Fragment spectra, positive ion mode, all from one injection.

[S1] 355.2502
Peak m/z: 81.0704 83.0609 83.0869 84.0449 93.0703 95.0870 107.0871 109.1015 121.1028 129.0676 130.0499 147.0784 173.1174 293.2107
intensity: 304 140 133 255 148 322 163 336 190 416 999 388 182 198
By mass alone: 130.0499 C5H8NO3+, 109.1015 C8H13+, 93.0703 C7H9+, 84.0449 C4H6NO+, 83.0609 C4H7N2+, 81.0704 C6H9+. No confident formula. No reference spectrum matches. Retention 5.0 min.

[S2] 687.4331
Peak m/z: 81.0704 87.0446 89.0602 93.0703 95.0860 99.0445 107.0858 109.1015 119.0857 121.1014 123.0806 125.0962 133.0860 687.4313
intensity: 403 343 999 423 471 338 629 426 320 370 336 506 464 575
By mass alone: 121.1014 C9H13+, 119.0857 C9H11+, 109.1015 C8H13+, 107.0858 C8H11+, 99.0445 C5H7O2+, 95.0860 C7H11+, 93.0703 C7H9+, 89.0602 C4H9O2+, 87.0446 C4H7O2+, 81.0704 C6H9+. Candidate ion formulas, none certain: C36H63O12+ (100% of fragment height). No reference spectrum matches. Retention 5.0 min.

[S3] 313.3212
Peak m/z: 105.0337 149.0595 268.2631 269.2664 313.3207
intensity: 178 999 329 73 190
Tentative composition C19H41N2O+. Much of the strong signal is not assigned to this ion. Retention 5.0 min.

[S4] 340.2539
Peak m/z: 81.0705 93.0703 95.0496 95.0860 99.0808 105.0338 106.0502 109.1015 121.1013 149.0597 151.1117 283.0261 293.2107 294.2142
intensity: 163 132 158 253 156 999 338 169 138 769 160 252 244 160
Tentative composition C20H35O4+. The selected precursor is its M+1 isotope peak. Retention 5.0 min.

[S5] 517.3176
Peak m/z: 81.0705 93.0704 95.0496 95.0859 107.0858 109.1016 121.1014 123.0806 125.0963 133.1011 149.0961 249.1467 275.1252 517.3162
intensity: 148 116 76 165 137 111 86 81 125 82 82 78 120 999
By mass alone: 133.1011 C10H13+, 121.1014 C9H13+, 109.1016 C8H13+, 107.0858 C8H11+, 95.0859 C7H11+, 95.0496 C6H7O+, 93.0704 C7H9+, 81.0705 C6H9+. No confident formula. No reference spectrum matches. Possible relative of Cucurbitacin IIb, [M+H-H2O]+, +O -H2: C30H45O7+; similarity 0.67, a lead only. Retention 5.0 min.

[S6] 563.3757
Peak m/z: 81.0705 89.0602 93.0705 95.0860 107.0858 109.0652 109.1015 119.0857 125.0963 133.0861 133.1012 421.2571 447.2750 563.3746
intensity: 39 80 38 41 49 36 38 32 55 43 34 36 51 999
Tentatively CCCCCCCCCOCCOCCOCCOCCOCCOCCOCCOCCOCCO (C27H56O10, [M+Na]+). Class: Organooxygen compounds. Another ion of the same compound would help confirm this. Retention 5.1 min.
Peaks:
81.0705 = C6H9+
89.0602 = C4H9O2+
93.0705 = C7H9+
95.0860 = C7H11+
107.0858 = C8H11+
109.0652 = C7H9O+
109.1015 = C8H13+
119.0857 = C9H11+
125.0963 = C8H13O+
133.0861 = C6H13O3+
133.1012 = C10H13+
563.3746 = precursor

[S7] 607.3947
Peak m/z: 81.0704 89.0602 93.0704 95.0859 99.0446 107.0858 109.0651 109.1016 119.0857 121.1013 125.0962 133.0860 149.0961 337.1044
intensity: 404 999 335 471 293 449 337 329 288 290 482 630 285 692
By mass alone: 121.1013 C9H13+, 119.0857 C9H11+, 109.1016 C8H13+, 109.0651 C7H9O+, 107.0858 C8H11+, 99.0446 C5H7O2+, 95.0859 C7H11+, 93.0704 C7H9+, 89.0602 C4H9O2+, 81.0704 C6H9+. Candidate ion formulas, none certain: C33H55N2O8+ (100% of fragment height); C31H60O9P+ (100% of fragment height). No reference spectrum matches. Retention 5.1 min.

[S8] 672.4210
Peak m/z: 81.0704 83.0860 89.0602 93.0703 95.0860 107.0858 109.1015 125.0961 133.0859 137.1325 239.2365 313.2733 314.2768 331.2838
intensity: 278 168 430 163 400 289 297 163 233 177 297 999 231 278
C31H62NO14+; most likely C31H58O14 as [M+NH4]+. No structure assigned. Retention 5.1 min.
Peaks:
81.0704 = C6H9+
83.0860 = C6H11+
89.0602 = C4H9O2+
93.0703 = C7H9+
95.0860 = C7H11+
107.0858 = C8H11+
109.1015 = C8H13+
125.0961 = C8H13O+
133.0859 = C6H13O3+
137.1325 = C10H17+
239.2365 = C16H31O+
313.2733 = C19H37O3+
331.2838 = C19H39O4+

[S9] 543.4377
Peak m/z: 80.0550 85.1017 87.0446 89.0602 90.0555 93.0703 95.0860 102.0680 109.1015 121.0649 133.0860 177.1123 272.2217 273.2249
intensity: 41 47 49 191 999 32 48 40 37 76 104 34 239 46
Composition C30H59N2O6+; not identified further. This scan alone may not settle the call. Retention 5.2 min.
Peaks:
85.1017 = C6H13+
87.0446 = C4H7O2+
90.0555 = C3H8NO2+
95.0860 = C7H11+
121.0649 = C8H9O+
272.2217 = C15H30NO3+
Structure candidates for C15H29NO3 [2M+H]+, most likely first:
N-Dodecanoyl-N-methylglycine, CCCCCCCCCCCC(=O)N(C)CC(=O)O, p=0.30
2-(dodecanoylamino)propanoic acid, CCCCCCCCCCCC(=O)NC(C)C(=O)O, p=0.06
other, p=0.64

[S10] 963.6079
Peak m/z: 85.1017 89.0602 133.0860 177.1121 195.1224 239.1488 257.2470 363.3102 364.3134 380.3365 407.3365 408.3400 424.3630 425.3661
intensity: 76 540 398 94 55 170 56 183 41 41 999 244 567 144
By mass alone: 89.0602 C4H9O2+, 85.1017 C6H13+. No confident formula. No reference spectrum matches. Retention 5.4 min.

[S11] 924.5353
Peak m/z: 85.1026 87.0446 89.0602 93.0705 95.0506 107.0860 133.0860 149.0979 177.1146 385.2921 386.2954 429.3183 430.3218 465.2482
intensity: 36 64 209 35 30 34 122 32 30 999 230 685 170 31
By mass alone: 89.0602 C4H9O2+, 87.0446 C4H7O2+. No confident formula. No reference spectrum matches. Retention 5.4 min.

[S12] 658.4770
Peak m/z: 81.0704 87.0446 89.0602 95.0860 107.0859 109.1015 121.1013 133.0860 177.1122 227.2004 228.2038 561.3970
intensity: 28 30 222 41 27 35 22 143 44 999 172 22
Tentatively CCCCCCCCCCCC(=O)OCCOCCOCCOCCOCCOCCOCCOCCOCCOCCO or a related isomer (C32H64O12, [M+NH4]+). Class: Fatty Acyls. Retention 5.4 min.
Peaks:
89.0602 = C4H9O2+
95.0860 = C7H11+
133.0860 = C6H13O3+
177.1122 = C8H17O4+
227.2004 = C14H27O2+
Structure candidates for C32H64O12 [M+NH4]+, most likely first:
CCCCCCCCCCCC(=O)OCCOCCOCCOCCOCCOCCOCCOCCOCCOCCO, p=0.67
other, p=0.33

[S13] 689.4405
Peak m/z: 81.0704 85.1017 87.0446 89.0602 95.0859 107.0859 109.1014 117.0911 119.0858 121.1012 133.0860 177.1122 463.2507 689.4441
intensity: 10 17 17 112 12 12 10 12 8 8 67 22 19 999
By mass alone: 121.1012 C9H13+, 119.0858 C9H11+, 109.1014 C8H13+, 107.0859 C8H11+, 95.0859 C7H11+, 89.0602 C4H9O2+, 87.0446 C4H7O2+, 85.1017 C6H13+, 81.0704 C6H9+. No confident formula. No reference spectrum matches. Retention 5.4 min.

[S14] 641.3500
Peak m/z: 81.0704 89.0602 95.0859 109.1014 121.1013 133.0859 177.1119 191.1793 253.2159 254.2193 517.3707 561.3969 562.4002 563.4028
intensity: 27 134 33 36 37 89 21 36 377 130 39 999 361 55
Tentatively CCCCCCCCCCCCOCCOCCOCCOCCOCCOCCOCCOCCOS(=O)(=O)O or a related isomer (C28H58O12S, [M+Na]+). Class: Organic sulfuric acids and derivatives. Another ion of the same compound would help confirm this. Retention 5.4 min.
Peaks:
89.0602 = C4H9O2+
133.0859 = C6H13O3+
253.2159 = C16H29O2+
561.3969 = C28H58NaO9+ (SO3 lost)

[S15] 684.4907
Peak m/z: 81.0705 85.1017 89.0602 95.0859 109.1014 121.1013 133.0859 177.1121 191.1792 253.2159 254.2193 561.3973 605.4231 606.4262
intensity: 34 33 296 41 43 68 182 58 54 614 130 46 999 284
By mass alone: 121.1013 C9H13+, 89.0602 C4H9O2+. No confident formula. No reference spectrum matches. Retention 5.5 min.

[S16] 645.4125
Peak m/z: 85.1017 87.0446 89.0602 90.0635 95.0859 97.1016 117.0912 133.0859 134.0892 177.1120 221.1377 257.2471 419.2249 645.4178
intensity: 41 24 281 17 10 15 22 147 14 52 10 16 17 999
Tentative composition C39H58NaO6+. Another ion of the same compound would help confirm this. Retention 5.5 min.
Peaks:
85.1017 = C6H13+
87.0446 = C4H7O2+
97.1016 = C7H13+
117.0912 = C6H13O2+
257.2471 = C16H33O2+
645.4178 = precursor

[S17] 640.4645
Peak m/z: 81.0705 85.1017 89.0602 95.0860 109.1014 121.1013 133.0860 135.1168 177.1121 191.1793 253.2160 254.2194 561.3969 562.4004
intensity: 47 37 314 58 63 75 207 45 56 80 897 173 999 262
Tentative composition C32H66NO11+. The call may need more than this one scan. Retention 5.5 min.

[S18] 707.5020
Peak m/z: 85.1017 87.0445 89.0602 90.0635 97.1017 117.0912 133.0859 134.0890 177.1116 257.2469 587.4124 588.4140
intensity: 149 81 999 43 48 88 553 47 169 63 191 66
By mass alone: 89.0602 C4H9O2+, 87.0445 C4H7O2+, 85.1017 C6H13+. No confident formula. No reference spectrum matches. Retention 5.5 min.

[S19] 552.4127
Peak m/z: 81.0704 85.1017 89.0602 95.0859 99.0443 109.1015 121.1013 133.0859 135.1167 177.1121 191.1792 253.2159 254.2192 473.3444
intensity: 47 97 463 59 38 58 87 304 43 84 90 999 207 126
Tentative composition C28H58NO9+. Another ion of the same compound would help confirm this. Retention 5.5 min.
Peaks:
81.0704 = C6H9+
85.1017 = C6H13+
89.0602 = C4H9O2+
95.0859 = C7H11+
109.1015 = C8H13+
121.1013 = C9H13+
133.0859 = C6H13O3+
135.1167 = C10H15+
177.1121 = C8H17O4+
191.1792 = C14H23+
253.2159 = C16H29O2+

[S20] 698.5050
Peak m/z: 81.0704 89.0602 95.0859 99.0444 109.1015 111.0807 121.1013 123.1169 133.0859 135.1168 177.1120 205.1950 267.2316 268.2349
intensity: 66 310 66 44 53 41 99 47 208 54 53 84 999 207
Candidate ion formulas, none certain: C35H72NO12+ (92% of fragment height). The first would be C35H68O12 as [M+NH4]+. Assuming C35H72NO12+: fragments: 267.2316 C17H31O2+, 205.1950 C15H25+, 177.1120 C8H17O4+, 135.1168 C10H15+, 133.0859 C6H13O3+, 123.1169 C9H15+, 121.1013 C9H13+, 111.0807 C7H11O+, 109.1015 C8H13+, 99.0444 C5H7O2+, 95.0859 C7H11+, 89.0602 C4H9O2+, 81.0704 C6H9+. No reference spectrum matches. Retention 5.6 min.

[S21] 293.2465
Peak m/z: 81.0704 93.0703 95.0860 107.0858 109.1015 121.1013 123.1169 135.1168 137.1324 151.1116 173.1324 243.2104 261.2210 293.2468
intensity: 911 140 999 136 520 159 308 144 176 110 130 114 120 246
Tentatively the lipid FA 18:3 methyl ester (C19H32O2, [M+H]+). Retention 5.6 min.
Peaks:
81.0704 = C6H9+
93.0703 = C7H9+
95.0860 = C7H11+ (C12H22O2 lost)
107.0858 = C8H11+ (C11H22O2 lost)
109.1015 = C8H13+ (C11H20O2 lost)
121.1013 = C9H13+ (C10H20O2 lost)
123.1169 = C9H15+ (C10H18O2 lost)
135.1168 = C10H15+ (C9H18O2 lost)
137.1324 = C10H17+ (C9H16O2 lost)
151.1116 = C10H15O+ (C9H18O lost)
243.2104 = C18H27+ (CH6O2 lost)
261.2210 = C18H29O+ (CH4O lost)
293.2468 = precursor

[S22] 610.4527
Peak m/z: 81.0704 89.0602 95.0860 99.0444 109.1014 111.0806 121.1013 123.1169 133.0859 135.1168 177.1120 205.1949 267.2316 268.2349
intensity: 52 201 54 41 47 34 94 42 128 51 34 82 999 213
Candidate ion formulas, none certain: C31H64NO10+ (92% of fragment height). The first would be C31H60O10 as [M+NH4]+. Assuming C31H64NO10+: peaks explained: 267.2316 C17H31O2+, 205.1949 C15H25+, 135.1168 C10H15+, 133.0859 C6H13O3+, 123.1169 C9H15+, 121.1013 C9H13+, 109.1014 C8H13+, 99.0444 C5H7O2+, 95.0860 C7H11+, 89.0602 C4H9O2+, 81.0704 C6H9+. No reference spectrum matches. Retention 5.6 min.

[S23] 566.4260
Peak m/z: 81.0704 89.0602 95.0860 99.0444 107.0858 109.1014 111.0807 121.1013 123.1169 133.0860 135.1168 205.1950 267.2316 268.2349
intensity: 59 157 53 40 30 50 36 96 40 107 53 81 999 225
Tentative composition C29H60NO9+. Another ion of the same compound would help confirm this. Retention 5.6 min.
Peaks:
81.0704 = C6H9+
89.0602 = C4H9O2+
95.0860 = C7H11+
109.1014 = C8H13+
121.1013 = C9H13+
123.1169 = C9H15+
133.0860 = C6H13O3+
135.1168 = C10H15+
205.1950 = C15H25+
267.2316 = C17H31O2+

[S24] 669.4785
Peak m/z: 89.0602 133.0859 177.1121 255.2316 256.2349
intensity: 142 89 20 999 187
Candidate ion formulas, none certain: C34H69O12+ (81% of fragment height). The first would be C34H68O12 as [M+H]+. Assuming C34H69O12+: fragment formulas: 255.2316 C16H31O2+, 133.0859 C6H13O3+, 89.0602 C4H9O2+. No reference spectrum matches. Retention 5.6 min.

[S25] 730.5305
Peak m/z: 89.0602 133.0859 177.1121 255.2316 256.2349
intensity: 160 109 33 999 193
[M+NH4]+ of C36H72O13; probably CCCCCCCCCCCCCC(=O)OCCOCCOCCOCCOCCOCCOCCOCCOCCOCCOCCO or a near isomer. Class: Fatty Acyls. Retention 5.6 min.
Peaks:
89.0602 = C4H9O2+
133.0859 = C6H13O3+
255.2316 = C16H31O2+
Structure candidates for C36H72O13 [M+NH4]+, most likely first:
CCCCCCCCCCCCCC(=O)OCCOCCOCCOCCOCCOCCOCCOCCOCCOCCOCCO, p=0.74
other, p=0.26

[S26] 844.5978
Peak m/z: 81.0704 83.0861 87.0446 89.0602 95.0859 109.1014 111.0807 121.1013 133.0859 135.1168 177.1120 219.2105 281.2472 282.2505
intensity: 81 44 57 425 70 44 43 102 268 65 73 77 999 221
Tentative composition C42H86NO15+. Retention 5.6 min.
Peaks:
81.0704 = C6H9+
83.0861 = C6H11+
87.0446 = C4H7O2+
89.0602 = C4H9O2+
95.0859 = C7H11+
109.1014 = C8H13+
111.0807 = C7H11O+
121.1013 = C9H13+
133.0859 = C6H13O3+
135.1168 = C10H15+
177.1120 = C8H17O4+
219.2105 = C16H27+
281.2472 = C18H33O2+
Structure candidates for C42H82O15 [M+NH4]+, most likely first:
CCCCCCC=CCCCCCCCC(=O)OCCOCCOCCOCCOCCOCCOCCOCCOCCOCCOCCOCCOCCO (in silico), p=0.13
other, p=0.87

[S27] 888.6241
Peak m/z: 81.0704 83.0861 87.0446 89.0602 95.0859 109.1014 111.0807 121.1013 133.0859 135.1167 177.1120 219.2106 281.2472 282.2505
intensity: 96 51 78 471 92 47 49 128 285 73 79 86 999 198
By mass alone: 135.1167 C10H15+, 121.1013 C9H13+, 95.0859 C7H11+, 89.0602 C4H9O2+, 87.0446 C4H7O2+, 83.0861 C6H11+, 81.0704 C6H9+. No confident formula. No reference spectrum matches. Retention 5.6 min.

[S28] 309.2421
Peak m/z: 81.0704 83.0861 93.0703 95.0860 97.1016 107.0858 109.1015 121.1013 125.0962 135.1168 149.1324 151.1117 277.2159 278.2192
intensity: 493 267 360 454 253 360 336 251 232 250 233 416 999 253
Probably FA 18:3;O methyl ester, C19H32O3, as [M+H]+. Retention 5.7 min.
Peaks:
81.0704 = C6H9+
83.0861 = C6H11+
93.0703 = C7H9+
95.0860 = C7H11+
97.1016 = C7H13+
107.0858 = C8H11+
109.1015 = C8H13+
121.1013 = C9H13+ (C10H20O3 lost)
125.0962 = C8H13O+ (C11H20O2 lost)
135.1168 = C10H15+ (C9H18O3 lost)
149.1324 = C11H17+ (C8H16O3 lost)
151.1117 = C10H15O+ (C9H18O2 lost)
277.2159 = C18H29O2+ (CH4O lost)

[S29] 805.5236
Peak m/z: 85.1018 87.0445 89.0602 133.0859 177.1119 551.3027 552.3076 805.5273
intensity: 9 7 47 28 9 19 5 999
C40H78NaO14+; most likely C40H78O14 as [M+Na]+. No structure assigned. Another ion of the same compound would help confirm this. Retention 5.7 min.
Peaks:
85.1018 = C6H13+
87.0445 = C4H7O2+
89.0602 = C4H9O2+
133.0859 = C6H13O3+
177.1119 = C8H17O4+
551.3027 = C24H48NaO12+
805.5273 = precursor

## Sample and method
Listed for the study as a whole: Homo sapiens, environmental samples
MS platform: Orbitrap (Q-Exactive)
Study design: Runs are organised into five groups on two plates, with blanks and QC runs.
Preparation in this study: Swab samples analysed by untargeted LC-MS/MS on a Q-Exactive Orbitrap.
Sample metadata: material: swab
Accession: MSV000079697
